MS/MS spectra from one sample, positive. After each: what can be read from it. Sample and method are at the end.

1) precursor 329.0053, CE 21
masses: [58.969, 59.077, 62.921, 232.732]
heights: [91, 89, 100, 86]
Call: Reads as inorganic or metal-containing ion. Estimated probability 0.65. Retention time: 1743 s.

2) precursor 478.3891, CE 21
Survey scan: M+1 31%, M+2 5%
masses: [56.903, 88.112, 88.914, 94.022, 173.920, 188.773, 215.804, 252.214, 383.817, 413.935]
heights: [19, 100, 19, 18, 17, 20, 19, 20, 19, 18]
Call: Best ion formula, uncertain: C29H52NO4+. Much of the strong signal is not assigned to this ion. Retention time: 1744 s.

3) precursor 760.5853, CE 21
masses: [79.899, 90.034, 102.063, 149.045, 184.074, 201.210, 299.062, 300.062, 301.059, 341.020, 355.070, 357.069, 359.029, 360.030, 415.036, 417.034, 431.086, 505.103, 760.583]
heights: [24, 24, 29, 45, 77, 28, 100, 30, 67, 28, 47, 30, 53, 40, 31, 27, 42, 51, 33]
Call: Best ion formula, uncertain: C42H83NO8P+. The spectrum may be mixed. Retention time: 1744 s.

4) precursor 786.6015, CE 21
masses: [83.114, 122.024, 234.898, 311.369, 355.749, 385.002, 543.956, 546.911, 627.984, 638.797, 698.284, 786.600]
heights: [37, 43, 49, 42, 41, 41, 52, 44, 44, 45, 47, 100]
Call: Best ion formula, uncertain: C44H85NO8P+. This scan alone may not settle the call. Much of the strong signal is not assigned to this ion. Retention time: 1744 s.

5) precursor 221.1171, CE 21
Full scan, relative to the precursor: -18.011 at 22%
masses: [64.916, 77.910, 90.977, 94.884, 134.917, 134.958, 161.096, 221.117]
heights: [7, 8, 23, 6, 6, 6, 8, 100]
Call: Best ion formula, uncertain: C13H17O3+. Possibly formed in the source. Retention time: 1744 s.

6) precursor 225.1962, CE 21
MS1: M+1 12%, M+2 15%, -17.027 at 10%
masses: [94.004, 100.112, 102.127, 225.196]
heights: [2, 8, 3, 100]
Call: Likely formula C13H24N2O ([M+H]+, ion C13H25N2O+). Estimated probability 0.78. Retention time: 1745 s.
Peaks: 225.196: C13H25N2O+ (precursor); 102.127: C6H16N+ (C7H9NO lost); 100.112: C6H14N+ (C7H11NO lost)
Ranked candidates for C13H24N2O [M+H]+: Dicyclohexylurea, O=C(NC1CCCCC1)NC1CCCCC1, p=0.36; other, p=0.64

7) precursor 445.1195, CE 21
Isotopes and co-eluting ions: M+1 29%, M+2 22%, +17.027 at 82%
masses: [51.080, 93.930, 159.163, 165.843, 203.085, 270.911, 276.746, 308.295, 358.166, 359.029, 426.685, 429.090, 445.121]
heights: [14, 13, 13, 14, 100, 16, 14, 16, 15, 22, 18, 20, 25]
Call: Reads as siloxane background ion. This scan alone may not settle the call. Estimated probability 0.93. Retention time: 1745 s.

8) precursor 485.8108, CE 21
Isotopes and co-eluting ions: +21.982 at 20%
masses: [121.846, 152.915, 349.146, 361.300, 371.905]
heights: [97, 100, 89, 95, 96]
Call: Reads as inorganic or metal-containing ion. Estimated probability 0.65. Retention time: 1745 s.

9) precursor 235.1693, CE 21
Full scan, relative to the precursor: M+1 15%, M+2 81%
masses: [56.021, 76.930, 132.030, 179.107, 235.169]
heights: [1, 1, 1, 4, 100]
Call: Best ion formula, uncertain: C15H23O2+. Estimated probability 0.85. Retention time: 1746 s.
Peaks: 235.169: C15H23O2+ (precursor); 179.107: C11H15O2+ (C4H8 lost)

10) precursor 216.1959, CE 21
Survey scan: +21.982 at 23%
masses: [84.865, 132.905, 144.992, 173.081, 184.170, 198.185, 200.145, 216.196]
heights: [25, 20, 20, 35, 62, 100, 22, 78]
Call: Ion formula C12H26NO2+; adduct and structure open. This scan alone may not settle the call. Estimated probability 0.97. Retention time: 1746 s.
Peaks: 216.196: C12H26NO2+ (precursor); 198.185: C12H24NO+ (H2O lost); 184.170: C11H22NO+ (CH4O lost)

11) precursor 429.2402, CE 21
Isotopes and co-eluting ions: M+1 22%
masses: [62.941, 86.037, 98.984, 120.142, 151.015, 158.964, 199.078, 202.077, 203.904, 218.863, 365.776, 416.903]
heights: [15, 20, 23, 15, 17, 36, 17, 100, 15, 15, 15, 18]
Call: Reads as siloxane background ion. This scan alone may not settle the call. Estimated probability 0.93. Retention time: 1746 s.

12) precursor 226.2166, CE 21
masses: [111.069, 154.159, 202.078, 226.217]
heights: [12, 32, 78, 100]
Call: Best ion formula, uncertain: C14H28NO+. This scan alone may not settle the call. The spectrum may be mixed. Retention time: 1746 s.

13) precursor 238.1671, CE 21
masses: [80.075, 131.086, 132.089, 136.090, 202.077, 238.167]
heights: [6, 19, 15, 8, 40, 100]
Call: Ion formula C18H21+; adduct and structure open. The selected precursor is its M+1 isotope peak. Retention time: 1746 s.

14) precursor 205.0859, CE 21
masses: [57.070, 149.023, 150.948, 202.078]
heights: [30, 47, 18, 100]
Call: Best ion formula, uncertain: C12H13O3+. Retention time: 1746 s.

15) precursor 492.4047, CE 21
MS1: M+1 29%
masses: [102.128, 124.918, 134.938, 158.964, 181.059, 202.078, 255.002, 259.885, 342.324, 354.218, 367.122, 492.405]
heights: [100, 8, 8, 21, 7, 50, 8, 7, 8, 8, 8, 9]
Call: [M+H]+ of C30H53NO4; a weak lead is CCCCCCNC(=O)CCC(C)C1CCC2C3C(O)CC4CC(O)CCC4(C)C3CC(O)C12C or something close to it. This scan alone may not settle the call. Estimated probability 0.67. Retention time: 1747 s.
Peaks: 492.405: C30H54NO4+ (precursor); 102.128: C6H16N+
Ranked candidates for C30H53NO4 [M+H]+: CCCCCCNC(=O)CCC(C)C1CCC2C3C(O)CC4CC(O)CCC4(C)C3CC(O)C12C, p=0.36; CCCCCCNC(=O)CCC(C)C1CCC2C3C(O)C(O)C4CC(O)CCC4(C)C3CCC12C (in silico), p=0.05; other, p=0.59

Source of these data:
Organism: Homo sapiens; human cytomegalovirus
Mass spectrometer: Thermo Orbitrap Exploris 240
Study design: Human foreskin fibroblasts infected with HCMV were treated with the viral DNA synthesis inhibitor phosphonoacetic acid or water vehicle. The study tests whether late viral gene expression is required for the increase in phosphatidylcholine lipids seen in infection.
Time: 72 hours post infection
Material: cultured primary fibroblast cells
Treatment: HCMV infection with vehicle (water)
Method: positive mode, reversed phase C18
Strain: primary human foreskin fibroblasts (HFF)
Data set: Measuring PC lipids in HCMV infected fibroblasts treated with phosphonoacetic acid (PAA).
